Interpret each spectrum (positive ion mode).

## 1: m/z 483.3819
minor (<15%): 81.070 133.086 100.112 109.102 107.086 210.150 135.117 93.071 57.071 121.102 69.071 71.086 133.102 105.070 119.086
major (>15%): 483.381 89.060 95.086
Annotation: Low-mass fragments fit 119.086 C9H11+, 109.102 C8H13+, 107.086 C8H11+, 105.070 C8H9+, 100.112 C6H14N+, 95.086 C7H11+, 93.071 C7H9+, 89.060 C4H9O2+, 81.070 C6H9+, 71.086 C5H11+, 69.071 C5H9+. tR 7.6 min.

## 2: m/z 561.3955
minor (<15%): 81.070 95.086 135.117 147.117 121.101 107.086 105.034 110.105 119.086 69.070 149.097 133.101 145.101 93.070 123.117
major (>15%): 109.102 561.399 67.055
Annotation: Low-mass fragments fit 109.102 C8H13+, 107.086 C8H11+, 95.086 C7H11+, 81.070 C6H9+. tR 7.6 min.

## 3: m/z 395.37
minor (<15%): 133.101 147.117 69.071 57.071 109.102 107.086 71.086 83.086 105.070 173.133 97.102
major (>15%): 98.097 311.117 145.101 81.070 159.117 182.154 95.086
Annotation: Low-mass fragments fit 173.133 C13H17+, 159.117 C12H15+, 109.102 C8H13+, 107.086 C8H11+, 105.070 C8H9+, 98.097 C6H12N+, 97.102 C7H13+, 95.086 C7H11+, 83.086 C6H11+, 81.070 C6H9+, 71.086 C5H11+, 69.071 C5H9+. tR 7.6 min.

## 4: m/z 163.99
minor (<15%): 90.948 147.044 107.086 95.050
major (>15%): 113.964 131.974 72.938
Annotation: Reads as inorganic or metal-containing ion. Estimated probability 0.80. tR 7.6 min.

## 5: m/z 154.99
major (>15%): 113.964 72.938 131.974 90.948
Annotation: Reads as inorganic or metal-containing ion. Estimated probability 0.80. tR 7.6 min.

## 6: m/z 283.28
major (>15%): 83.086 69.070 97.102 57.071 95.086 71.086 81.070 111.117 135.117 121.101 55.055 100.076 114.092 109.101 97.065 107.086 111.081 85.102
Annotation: Low-mass fragments fit 83.086 C6H11+, 81.070 C6H9+, 71.086 C5H11+, 69.070 C5H9+. tR 7.6 min.

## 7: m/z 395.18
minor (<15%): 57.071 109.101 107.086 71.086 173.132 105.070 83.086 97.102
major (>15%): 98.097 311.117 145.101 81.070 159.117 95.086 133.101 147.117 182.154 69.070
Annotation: Low-mass fragments fit 173.132 C13H17+, 159.117 C12H15+, 109.101 C8H13+, 107.086 C8H11+, 105.070 C8H9+, 98.097 C6H12N+, 97.102 C7H13+, 95.086 C7H11+, 83.086 C6H11+, 81.070 C6H9+, 71.086 C5H11+, 69.070 C5H9+. tR 7.6 min.

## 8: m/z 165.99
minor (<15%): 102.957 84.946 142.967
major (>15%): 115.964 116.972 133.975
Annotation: Reads as inorganic or metal-containing ion. Estimated probability 0.80. tR 7.7 min.

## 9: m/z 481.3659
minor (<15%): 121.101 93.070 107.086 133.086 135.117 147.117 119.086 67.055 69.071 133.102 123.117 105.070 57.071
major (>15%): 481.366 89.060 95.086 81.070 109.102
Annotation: Low-mass fragments fit 119.086 C9H11+, 109.102 C8H13+, 107.086 C8H11+, 105.070 C8H9+, 95.086 C7H11+, 93.070 C7H9+, 89.060 C4H9O2+, 81.070 C6H9+, 69.071 C5H9+, 67.055 C5H7+. tR 7.7 min.

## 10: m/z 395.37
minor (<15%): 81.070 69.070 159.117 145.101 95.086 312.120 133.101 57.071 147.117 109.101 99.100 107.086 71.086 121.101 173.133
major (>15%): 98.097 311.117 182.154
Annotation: Low-mass fragments fit 159.117 C12H15+, 109.101 C8H13+, 107.086 C8H11+, 98.097 C6H12N+, 95.086 C7H11+, 81.070 C6H9+, 69.070 C5H9+. tR 7.7 min.

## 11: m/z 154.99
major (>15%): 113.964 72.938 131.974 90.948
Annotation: Reads as inorganic or metal-containing ion. Estimated probability 0.80. tR 7.7 min.

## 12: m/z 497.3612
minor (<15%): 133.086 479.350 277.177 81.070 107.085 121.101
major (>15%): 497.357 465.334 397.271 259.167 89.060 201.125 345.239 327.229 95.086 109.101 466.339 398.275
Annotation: Low-mass fragments fit 109.101 C8H13+, 107.085 C8H11+, 95.086 C7H11+, 89.060 C4H9O2+, 81.070 C6H9+. tR 7.7 min.

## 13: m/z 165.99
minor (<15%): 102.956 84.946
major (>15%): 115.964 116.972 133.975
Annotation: Reads as inorganic or metal-containing ion. Estimated probability 0.80. tR 7.7 min.

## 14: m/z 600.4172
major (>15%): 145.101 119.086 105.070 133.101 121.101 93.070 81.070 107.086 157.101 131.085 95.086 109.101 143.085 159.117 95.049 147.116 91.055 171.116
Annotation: Low-mass fragments fit 159.117 C12H15+, 157.101 C12H13+, 143.085 C11H11+, 131.085 C10H11+, 119.086 C9H11+, 109.101 C8H13+, 107.086 C8H11+, 105.070 C8H9+, 95.086 C7H11+, 95.049 C6H7O+, 93.070 C7H9+, 91.055 C7H7+, 81.070 C6H9+. tR 7.7 min.

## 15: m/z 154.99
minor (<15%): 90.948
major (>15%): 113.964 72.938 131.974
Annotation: Reads as inorganic or metal-containing ion. Estimated probability 0.80. tR 7.7 min.

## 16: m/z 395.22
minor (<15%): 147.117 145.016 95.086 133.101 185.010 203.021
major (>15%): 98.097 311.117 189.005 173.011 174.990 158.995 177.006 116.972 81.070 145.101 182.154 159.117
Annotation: Low-mass fragments fit 159.117 C12H15+, 98.097 C6H12N+, 95.086 C7H11+, 81.070 C6H9+. tR 7.7 min.

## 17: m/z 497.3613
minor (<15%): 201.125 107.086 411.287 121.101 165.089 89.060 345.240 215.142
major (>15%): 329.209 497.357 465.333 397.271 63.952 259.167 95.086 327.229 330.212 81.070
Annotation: Low-mass fragments fit 107.086 C8H11+, 95.086 C7H11+, 89.060 C4H9O2+, 81.070 C6H9+. tR 7.8 min.

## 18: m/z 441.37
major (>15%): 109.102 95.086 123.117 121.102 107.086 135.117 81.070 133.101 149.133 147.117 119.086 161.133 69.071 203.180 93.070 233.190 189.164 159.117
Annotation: Low-mass fragments fit 161.133 C12H17+, 159.117 C12H15+, 149.133 C11H17+, 119.086 C9H11+, 109.102 C8H13+, 107.086 C8H11+, 95.086 C7H11+, 93.070 C7H9+, 81.070 C6H9+. tR 7.8 min.

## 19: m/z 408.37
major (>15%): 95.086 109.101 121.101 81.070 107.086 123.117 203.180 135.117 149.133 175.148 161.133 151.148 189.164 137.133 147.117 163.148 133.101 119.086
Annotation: Ion formula probably C30H47+. The selected precursor is its M+1 isotope peak. Estimated probability 0.85. tR 7.8 min.

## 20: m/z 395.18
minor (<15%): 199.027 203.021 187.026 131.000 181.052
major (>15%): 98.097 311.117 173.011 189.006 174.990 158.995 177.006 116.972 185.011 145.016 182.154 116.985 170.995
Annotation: Low-mass fragments fit 98.097 C6H12N+. tR 7.8 min.

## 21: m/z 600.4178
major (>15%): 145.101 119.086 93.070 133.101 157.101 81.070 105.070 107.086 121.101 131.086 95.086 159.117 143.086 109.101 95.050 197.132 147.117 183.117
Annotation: Low-mass fragments fit 159.117 C12H15+, 157.101 C12H13+, 143.086 C11H11+, 131.086 C10H11+, 119.086 C9H11+, 109.101 C8H13+, 107.086 C8H11+, 105.070 C8H9+, 95.086 C7H11+, 95.050 C6H7O+, 93.070 C7H9+, 81.070 C6H9+. tR 7.8 min.

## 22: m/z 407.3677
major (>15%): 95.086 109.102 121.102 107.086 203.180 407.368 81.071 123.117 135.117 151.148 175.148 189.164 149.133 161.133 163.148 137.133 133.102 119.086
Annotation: Low-mass fragments fit 163.148 C12H19+, 161.133 C12H17+, 151.148 C11H19+, 149.133 C11H17+, 137.133 C10H17+, 119.086 C9H11+, 109.102 C8H13+, 107.086 C8H11+, 95.086 C7H11+, 81.071 C6H9+. tR 7.8 min.

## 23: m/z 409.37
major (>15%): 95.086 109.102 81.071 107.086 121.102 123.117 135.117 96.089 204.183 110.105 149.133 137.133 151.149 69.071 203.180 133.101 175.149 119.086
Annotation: Low-mass fragments fit 151.149 C11H19+, 149.133 C11H17+, 137.133 C10H17+, 119.086 C9H11+, 109.102 C8H13+, 107.086 C8H11+, 95.086 C7H11+, 81.071 C6H9+. tR 7.8 min.

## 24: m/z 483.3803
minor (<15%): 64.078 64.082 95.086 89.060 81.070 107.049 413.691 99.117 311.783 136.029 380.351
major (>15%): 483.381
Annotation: Low-mass fragments fit 99.117 C7H15+, 95.086 C7H11+, 89.060 C4H9O2+, 81.070 C6H9+. tR 7.8 min.

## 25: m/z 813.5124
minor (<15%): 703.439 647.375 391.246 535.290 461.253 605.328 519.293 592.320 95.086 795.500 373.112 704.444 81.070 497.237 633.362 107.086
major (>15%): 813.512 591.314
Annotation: Low-mass fragments fit 107.086 C8H11+, 95.086 C7H11+, 81.070 C6H9+. tR 7.8 min.

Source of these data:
Organism or sample type: Euphorbiaceae
Instrument: Q-Exactive Plus
Study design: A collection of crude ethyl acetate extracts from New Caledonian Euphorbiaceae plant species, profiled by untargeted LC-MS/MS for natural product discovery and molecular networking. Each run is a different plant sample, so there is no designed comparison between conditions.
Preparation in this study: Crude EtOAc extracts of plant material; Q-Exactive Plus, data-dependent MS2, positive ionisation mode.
Material: plant crude extract
Setting: New Caledonia
Method: Q-Exactive Plus, ddMS2, positive mode
Extract: ethyl acetate
Title: New Caledonian Euphorbiaceae part1
Tags: euphorbiaceae, new-caledonia
